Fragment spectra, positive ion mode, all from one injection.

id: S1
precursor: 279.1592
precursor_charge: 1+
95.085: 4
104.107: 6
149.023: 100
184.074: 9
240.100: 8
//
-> Tentatively Dibutyl phthalate, CCCCOC(=O)c1ccccc1C(=O)OCCCC or a related isomer (C16H22O4, [M+H]+). Class: Benzene and substituted derivatives. (p = 0.51). Retention 6.8 min.
Structure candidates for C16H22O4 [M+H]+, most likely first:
  Dibutyl phthalate, CCCCOC(=O)c1ccccc1C(=O)OCCCC: 51%
  Diisobutyl phthalate, CC(C)COC(=O)c1ccccc1C(=O)OCC(C)C: 7%
  MEHP, CCCCC(CC)COC(=O)c1ccccc1C(=O)O: 5%
  not listed: 37%
Annotated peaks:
  149.023 = C8H5O3+

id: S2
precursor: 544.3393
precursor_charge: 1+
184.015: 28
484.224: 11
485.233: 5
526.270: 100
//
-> The ion is C28H51NO7P+. A better scan would help confirm this. Much of the strong signal is not assigned to this ion. Retention 6.9 min.

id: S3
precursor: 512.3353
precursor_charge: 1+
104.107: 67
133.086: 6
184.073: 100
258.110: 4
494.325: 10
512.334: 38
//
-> A weak lead: LPC 16:0;O, C24H50NO8P, [M+H]+. (p = 0.99). Retention 6.7 min.
Annotated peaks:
  512.334 = C24H51NO8P+ precursor
  494.325 = C24H49NO7P+ (H2O lost)
  258.110 = C8H21NO6P+
  184.073 = C5H15NO4P+
  133.086 = C6H13O3+
  104.107 = C5H14NO+

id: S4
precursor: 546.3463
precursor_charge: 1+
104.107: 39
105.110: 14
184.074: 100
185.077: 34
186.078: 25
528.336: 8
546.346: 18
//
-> Tentative composition C28H51NO7P+. What was isolated is the M+2 isotope of that ion. (p = 0.53). Retention 6.8 min.

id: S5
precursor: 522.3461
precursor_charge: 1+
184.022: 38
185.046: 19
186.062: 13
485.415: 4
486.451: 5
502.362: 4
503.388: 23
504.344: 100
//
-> Tentative composition C26H51NO7P+. What was isolated is the M+2 isotope of that ion. Retention 6.7 min.

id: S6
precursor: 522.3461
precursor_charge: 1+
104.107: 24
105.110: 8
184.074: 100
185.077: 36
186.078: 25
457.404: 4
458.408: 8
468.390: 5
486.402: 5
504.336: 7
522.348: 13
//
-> Probably LPC 18:2, C26H50NO7P, as [M+H]+. What was isolated is the M+2 isotope of that ion. (p = 0.77). Retention 6.7 min.

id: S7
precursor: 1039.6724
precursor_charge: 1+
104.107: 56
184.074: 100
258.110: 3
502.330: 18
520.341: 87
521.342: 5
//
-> Tentative composition C52H101N2O14P2+. Class: Glycerophospholipids. (p = 0.84). Retention 6.9 min.
Annotated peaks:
  184.074 = C5H15NO4P+
  104.107 = C5H14NO+

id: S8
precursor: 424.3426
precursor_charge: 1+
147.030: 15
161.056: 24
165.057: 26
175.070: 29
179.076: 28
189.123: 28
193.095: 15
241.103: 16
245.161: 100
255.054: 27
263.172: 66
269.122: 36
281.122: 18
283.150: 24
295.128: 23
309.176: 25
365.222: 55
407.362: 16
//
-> Tentative composition C25H46NO4+. Much of the strong signal is not assigned to this ion. Retention 6.6 min.

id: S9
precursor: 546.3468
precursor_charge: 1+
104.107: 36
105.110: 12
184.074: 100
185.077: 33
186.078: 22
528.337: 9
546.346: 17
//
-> Tentative composition C28H51NO7P+. What was isolated is the M+2 isotope of that ion. (p = 0.54). Retention 6.6 min.

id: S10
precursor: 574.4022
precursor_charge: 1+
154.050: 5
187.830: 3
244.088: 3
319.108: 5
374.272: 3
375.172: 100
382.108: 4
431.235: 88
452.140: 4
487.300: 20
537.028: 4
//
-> Formula candidates: C34H57NO4P+ (75% of fragment height). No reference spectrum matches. Retention 6.3 min.

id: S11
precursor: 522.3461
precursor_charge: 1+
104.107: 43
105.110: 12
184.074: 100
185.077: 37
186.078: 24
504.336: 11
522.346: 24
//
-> Probably LPC 18:2, C26H50NO7P, as [M+H]+. What was isolated is the M+2 isotope of that ion. (p = 0.75). Retention 6.8 min.

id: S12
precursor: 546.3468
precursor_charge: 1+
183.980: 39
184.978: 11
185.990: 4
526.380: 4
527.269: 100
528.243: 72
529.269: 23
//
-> Tentative composition C28H51NO7P+. What was isolated is the M+2 isotope of that ion. Retention 6.7 min.

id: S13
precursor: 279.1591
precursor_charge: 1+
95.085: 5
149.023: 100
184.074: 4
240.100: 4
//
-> Tentatively Dibutyl phthalate, CCCCOC(=O)c1ccccc1C(=O)OCCCC or a related isomer (C16H22O4, [M+H]+). Class: Benzene and substituted derivatives. (p = 0.51). Retention 6.6 min.
Structure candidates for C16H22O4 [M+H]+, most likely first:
  Dibutyl phthalate, CCCCOC(=O)c1ccccc1C(=O)OCCCC: 51%
  Diisobutyl phthalate, CC(C)COC(=O)c1ccccc1C(=O)OCC(C)C: 7%
  MEHP, CCCCC(CC)COC(=O)c1ccccc1C(=O)O: 5%
  not listed: 37%
Annotated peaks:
  149.023 = C8H5O3+
  95.085 = C7H11+

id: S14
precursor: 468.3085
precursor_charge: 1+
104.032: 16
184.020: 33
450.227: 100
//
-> Tentative composition C22H47NO7P+. A better scan would help confirm this. Much of the strong signal is not assigned to this ion. Retention 6.3 min.

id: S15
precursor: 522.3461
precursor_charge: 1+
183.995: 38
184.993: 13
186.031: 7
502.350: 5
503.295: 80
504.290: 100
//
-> The ion is C26H51NO7P+. What was isolated is the M+2 isotope of that ion. Retention 6.8 min.

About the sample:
Source: Homo sapiens
Acquired on: LTQ Velos ETD
Clinical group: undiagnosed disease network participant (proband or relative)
Material: blood plasma
Method: LC-MS/MS lipidomics positive mode
Project: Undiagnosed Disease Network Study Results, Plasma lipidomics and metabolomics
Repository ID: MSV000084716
